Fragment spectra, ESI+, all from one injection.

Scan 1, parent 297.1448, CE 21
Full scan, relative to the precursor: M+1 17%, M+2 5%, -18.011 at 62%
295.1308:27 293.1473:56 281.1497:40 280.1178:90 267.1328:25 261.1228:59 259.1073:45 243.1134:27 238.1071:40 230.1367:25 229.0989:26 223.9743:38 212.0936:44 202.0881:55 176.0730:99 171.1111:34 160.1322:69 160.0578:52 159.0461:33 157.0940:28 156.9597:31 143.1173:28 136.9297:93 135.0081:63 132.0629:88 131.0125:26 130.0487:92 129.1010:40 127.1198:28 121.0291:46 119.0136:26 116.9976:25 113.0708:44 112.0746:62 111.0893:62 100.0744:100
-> Mass differences fit NH3 to 280.1178, 2 H2O to 261.1228, 3 H2O to 243.1134. Small ions: 160.1322 C8H18NO2+, 143.1173 C7H15N2O+, 130.0487 C5H8NO3+, 113.0708 C5H9N2O+. No confident formula. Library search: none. RT 13.6 min.

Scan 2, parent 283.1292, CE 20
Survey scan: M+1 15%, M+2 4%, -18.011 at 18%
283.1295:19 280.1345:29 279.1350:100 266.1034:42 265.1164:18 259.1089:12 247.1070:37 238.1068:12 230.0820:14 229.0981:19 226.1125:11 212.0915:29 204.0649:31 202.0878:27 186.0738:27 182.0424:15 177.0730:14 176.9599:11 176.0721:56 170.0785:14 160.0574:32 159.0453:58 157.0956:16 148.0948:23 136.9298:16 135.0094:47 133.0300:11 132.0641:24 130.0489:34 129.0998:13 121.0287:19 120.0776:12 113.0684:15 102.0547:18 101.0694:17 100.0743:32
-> Reads as metal adduct ion. RT 13.6 min.

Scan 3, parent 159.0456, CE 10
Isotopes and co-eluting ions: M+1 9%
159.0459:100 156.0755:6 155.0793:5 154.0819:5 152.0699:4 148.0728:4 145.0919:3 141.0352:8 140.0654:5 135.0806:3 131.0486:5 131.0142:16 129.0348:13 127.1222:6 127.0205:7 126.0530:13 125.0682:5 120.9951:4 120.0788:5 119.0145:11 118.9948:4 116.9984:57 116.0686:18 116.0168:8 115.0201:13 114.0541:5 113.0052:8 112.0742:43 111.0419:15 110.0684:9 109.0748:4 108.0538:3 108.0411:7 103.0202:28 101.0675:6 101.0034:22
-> Mass differences fit C2H4 to 131.0142, CH2O to 129.0348, C3H6 to 116.9984, CH4S to 111.0419. No confident formula. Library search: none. RT 13.5 min.

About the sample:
Organism: Homo sapiens
Mass spectrometer: Agilent 6550 QTOF
Method: HILIC positive mode
Material: follicular fluid
This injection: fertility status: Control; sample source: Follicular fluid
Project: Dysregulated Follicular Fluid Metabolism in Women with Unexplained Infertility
